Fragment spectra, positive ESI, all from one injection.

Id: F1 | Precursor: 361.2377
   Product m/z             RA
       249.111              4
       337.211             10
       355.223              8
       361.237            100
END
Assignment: Tentative composition C22H33O4+. Eluted at 481 s.

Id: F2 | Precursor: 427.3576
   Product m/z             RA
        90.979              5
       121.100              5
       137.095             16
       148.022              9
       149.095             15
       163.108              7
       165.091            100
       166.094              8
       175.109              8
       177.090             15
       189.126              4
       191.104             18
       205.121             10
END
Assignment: Likely formula C29H46O2 ([M+H]+, ion C29H47O2+). Eluted at 486 s.
Peak formulas, by exact mass: 121.100 C9H13+; 137.095 C9H13O+; 149.095 C10H13O+; 165.091 C10H13O2+; 177.090 C11H13O2+; 189.126 C13H17O+; 205.121 C13H17O2+
Chance of each structure for C29H46O2 [M+H]+: 0.30 CC(C)=CCCC(C)=CCCC(C)CCCC1(C)CCc2c(C)c(O)c(C)c(C)c2O1; 0.08 CC(C)=CCCC(C)=CCCC(C)=CCCC(C)CCc1c(C)c(O)c(C)c(C)c1O; 0.62 other

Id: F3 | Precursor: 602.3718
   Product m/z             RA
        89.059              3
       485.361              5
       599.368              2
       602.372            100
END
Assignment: Tentative composition C27H56NO13+. This scan alone may not settle the call. Eluted at 486 s.

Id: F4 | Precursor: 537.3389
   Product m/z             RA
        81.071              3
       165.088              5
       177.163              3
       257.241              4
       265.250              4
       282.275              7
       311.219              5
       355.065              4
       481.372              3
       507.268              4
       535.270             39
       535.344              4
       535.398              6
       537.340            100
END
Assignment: Composition C28H50NaO8+; not identified further. Another ion of the same compound would help confirm this. Eluted at 500 s.

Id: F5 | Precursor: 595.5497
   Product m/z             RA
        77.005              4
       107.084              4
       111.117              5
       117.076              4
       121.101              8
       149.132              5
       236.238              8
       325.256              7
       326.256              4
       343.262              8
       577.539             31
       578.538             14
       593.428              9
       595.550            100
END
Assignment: Losses from the precursor: H2O to 577.539. By mass alone: 149.132 C11H17+, 121.101 C9H13+, 111.117 C8H15+. Eluted at 505 s.

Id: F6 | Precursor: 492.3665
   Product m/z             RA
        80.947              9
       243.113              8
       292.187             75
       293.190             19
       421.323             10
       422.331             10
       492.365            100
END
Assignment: Likely formula C27H51NO5 ([M+Na]+, ion C27H51NNaO5+). Class: Carboxylic acids and derivatives. Another ion of the same compound would help confirm this. Eluted at 514 s.
Peak formulas, by exact mass: 292.187 C15H27NNaO3+; 492.365 C27H51NNaO5+ (precursor)

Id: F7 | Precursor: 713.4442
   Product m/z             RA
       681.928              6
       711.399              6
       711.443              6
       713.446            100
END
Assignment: Tentative composition C36H66NaO12+. Another ion of the same compound would help confirm this. Eluted at 524 s.

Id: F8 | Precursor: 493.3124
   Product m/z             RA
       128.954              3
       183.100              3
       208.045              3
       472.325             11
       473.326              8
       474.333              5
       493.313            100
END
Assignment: Tentative composition C26H46NaO7+. Another ion of the same compound would help confirm this. Eluted at 527 s.

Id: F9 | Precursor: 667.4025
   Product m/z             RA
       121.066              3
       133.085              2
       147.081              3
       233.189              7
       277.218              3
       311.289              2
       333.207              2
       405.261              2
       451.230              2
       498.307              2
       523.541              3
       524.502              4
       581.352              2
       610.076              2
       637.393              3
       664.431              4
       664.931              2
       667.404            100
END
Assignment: Tentative composition C34H60NaO11+. Another ion of the same compound would help confirm this. Eluted at 532 s.

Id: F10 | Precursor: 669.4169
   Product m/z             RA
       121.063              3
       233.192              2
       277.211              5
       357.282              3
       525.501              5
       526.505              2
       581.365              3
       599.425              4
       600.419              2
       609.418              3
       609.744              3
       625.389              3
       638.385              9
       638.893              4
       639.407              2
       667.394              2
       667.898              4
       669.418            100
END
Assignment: Tentative composition C34H62NaO11+. Another ion of the same compound would help confirm this. Eluted at 537 s.

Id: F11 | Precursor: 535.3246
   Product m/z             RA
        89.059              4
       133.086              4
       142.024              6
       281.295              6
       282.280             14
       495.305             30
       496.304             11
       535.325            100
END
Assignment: By mass alone: 133.086 C6H13O3+, 89.059 C4H9O2+. Eluted at 542 s.

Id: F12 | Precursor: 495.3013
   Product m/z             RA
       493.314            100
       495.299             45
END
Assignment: Tentative composition C33H39N2O2+. This scan alone may not settle the call. Some main peaks are unassigned, so the spectrum may be mixed. Eluted at 543 s.

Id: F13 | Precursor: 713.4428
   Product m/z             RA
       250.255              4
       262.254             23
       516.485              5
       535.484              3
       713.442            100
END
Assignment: Tentative composition C36H66NaO12+. Another ion of the same compound would help confirm this. Eluted at 555 s.

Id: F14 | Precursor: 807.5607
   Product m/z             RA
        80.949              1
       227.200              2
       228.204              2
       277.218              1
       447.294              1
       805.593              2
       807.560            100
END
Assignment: Composition C44H80NaO11+; not identified further. Another ion of the same compound would help confirm this. Eluted at 566 s.

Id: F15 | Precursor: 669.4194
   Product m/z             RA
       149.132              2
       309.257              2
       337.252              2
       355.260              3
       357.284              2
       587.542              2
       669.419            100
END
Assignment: Tentative composition C34H62NaO11+. Another ion of the same compound would help confirm this. Eluted at 568 s.
Peak formulas, by exact mass: 149.132 C11H17+; 309.257 C23H33+; 337.252 C24H33O+; 355.260 C22H36NaO2+; 669.419 C34H62NaO11+ (precursor)

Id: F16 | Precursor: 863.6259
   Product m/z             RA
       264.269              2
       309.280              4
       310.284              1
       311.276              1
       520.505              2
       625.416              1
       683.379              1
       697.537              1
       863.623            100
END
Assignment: Tentative composition C46H88NO13+. What was isolated is the M+1 isotope of that ion. Eluted at 568 s.

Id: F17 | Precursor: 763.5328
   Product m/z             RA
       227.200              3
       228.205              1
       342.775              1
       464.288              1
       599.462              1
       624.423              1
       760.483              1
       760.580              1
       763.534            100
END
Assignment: Tentative composition C42H76NaO10+. Eluted at 569 s.

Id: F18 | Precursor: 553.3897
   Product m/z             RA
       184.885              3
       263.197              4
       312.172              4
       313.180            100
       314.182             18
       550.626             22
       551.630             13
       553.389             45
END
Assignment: Tentative composition C30H58NaO5S+. Eluted at 590 s.
Peak formulas, by exact mass: 313.180 C15H30NaO3S+; 553.389 C30H58NaO5S+ (precursor)
Chance of each structure for C30H58O5S [M+Na]+: 0.37 Didodecyl 3,3'-sulphinylbispropionate, CCCCCCCCCCCCOC(=O)CC[S+]([O-])CCC(=O)OCCCCCCCCCCCC; 0.63 other

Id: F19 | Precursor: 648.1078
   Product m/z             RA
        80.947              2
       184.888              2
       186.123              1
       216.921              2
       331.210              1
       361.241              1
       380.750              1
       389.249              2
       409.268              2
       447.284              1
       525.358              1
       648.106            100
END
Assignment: Likely inorganic or metal-containing ion. This scan alone may not settle the call. Eluted at 616 s.

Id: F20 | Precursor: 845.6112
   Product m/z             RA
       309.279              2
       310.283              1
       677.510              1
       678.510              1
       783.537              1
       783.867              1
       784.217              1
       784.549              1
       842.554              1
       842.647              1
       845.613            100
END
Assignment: Tentative composition C48H86NaO10+. Another ion of the same compound would help confirm this. Eluted at 622 s.

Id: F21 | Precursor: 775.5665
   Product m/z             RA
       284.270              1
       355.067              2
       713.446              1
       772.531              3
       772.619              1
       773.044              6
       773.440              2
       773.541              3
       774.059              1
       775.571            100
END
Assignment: Tentative composition C44H80NaO9+. Another ion of the same compound would help confirm this. Eluted at 622 s.

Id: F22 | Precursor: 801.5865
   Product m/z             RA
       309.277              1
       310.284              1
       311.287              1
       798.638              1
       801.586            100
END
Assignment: Likely formula C46H82O9 ([M+Na]+, ion C46H82NaO9+). Another ion of the same compound would help confirm this. Eluted at 625 s.

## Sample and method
Organism or sample type: Homo sapiens
Instrument: maXis
Study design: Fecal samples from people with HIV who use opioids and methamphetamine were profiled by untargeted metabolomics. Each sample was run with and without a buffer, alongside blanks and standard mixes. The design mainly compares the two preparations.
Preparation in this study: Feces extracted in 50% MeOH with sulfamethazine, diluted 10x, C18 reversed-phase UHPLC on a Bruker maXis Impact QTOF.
Sample metadata: treatment: with buffer; extract: 50% methanol; material: feces; method: C18 RP-UHPLC, Bruker maXis Impact; clinical group: HIV infection with opioid and methamphetamine addiction
Study: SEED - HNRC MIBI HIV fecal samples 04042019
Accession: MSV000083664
